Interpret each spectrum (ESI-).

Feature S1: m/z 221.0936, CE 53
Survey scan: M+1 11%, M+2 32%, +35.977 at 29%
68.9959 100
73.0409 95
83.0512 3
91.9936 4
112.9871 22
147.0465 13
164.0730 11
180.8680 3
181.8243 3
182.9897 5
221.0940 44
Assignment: Ion formula probably C11H13N2O3-. Elutes at 9.5 min.

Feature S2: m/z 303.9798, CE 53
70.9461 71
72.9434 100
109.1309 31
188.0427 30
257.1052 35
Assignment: Likely inorganic or metal-containing ion. This scan alone may not settle the call. Elutes at 9.5 min.

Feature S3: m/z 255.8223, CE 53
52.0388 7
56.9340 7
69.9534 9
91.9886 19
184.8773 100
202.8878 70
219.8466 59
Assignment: Likely inorganic or metal-containing ion. Elutes at 9.4 min.

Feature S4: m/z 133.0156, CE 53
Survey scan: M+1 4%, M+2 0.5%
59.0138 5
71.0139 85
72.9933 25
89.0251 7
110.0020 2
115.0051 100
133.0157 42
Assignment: Ion formula probably C5HN4O-. This scan alone may not settle the call. Elutes at 9.4 min.

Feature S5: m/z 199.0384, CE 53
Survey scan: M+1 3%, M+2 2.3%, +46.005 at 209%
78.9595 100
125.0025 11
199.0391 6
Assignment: Likely inorganic or metal-containing ion. This scan alone may not settle the call. Elutes at 9.5 min.

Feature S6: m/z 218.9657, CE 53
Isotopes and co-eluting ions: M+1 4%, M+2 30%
68.9958 100 CF3-
91.9892 3
91.9942 2
112.9871 23
154.9483 5
182.9896 5 C3HF6O2- (loss of HCl)
195.0718 2
Assignment: Ion formula probably C3H2ClF6O2-. Elutes at 9.4 min.

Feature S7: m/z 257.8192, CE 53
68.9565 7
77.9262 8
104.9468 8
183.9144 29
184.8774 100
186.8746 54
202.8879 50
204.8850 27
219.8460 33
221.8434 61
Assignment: Likely inorganic or metal-containing ion. Elutes at 9.4 min.

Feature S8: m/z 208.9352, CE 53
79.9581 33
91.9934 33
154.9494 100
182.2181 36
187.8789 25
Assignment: Likely inorganic or metal-containing ion. Elutes at 9.4 min.

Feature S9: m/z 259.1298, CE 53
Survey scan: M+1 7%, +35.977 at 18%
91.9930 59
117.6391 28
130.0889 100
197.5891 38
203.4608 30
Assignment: The ion is C11H19N2O5-. This scan alone may not settle the call. Much of the strong signal is not assigned to this ion. Elutes at 9.4 min.

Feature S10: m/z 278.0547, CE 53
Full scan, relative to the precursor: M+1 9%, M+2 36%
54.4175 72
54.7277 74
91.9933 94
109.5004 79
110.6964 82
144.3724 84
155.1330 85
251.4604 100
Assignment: Ion formula probably C8H13N3O6P-. This scan alone may not settle the call. Much of the strong signal is not assigned to this ion. Elutes at 9.4 min.

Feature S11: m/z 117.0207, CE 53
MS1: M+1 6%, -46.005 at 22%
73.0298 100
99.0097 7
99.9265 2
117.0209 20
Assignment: Ion formula probably C5HN4-. This ion alone may not settle the call. Elutes at 9.6 min.

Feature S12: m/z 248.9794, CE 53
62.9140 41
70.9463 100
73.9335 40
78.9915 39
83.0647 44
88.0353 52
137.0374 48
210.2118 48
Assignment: Likely inorganic or metal-containing ion. This scan alone may not settle the call. Elutes at 9.4 min.

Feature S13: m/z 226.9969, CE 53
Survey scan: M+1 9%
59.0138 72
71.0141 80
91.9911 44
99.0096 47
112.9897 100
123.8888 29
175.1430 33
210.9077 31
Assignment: Likely magnesium adduct ion: MgC8H8O4Cl-. Elutes at 9.4 min.

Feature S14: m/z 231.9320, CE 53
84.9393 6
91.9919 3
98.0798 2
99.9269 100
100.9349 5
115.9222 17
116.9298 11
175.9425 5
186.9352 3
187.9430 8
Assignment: Likely inorganic or metal-containing ion. Elutes at 9.5 min.

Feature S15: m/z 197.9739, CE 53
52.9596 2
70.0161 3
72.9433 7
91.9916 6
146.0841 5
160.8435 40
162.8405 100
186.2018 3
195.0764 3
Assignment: Likely inorganic or metal-containing ion. The spectrum may be mixed. Elutes at 9.3 min.

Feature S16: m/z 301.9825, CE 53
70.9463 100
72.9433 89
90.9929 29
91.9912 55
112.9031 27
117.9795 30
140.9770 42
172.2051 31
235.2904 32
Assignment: Likely inorganic or metal-containing ion. This scan alone may not settle the call. Elutes at 9.4 min.

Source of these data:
MS platform: Thermo Q Exactive Orbitrap
This injection: run type: pooled QC; treatment group: Quality Control; sample source: Quality Control; chromatography: HILIC; Merck SeQuant ZIC-HILIC (150 x 2.1 mm, 5 µm); material: Duodenum
Dataset: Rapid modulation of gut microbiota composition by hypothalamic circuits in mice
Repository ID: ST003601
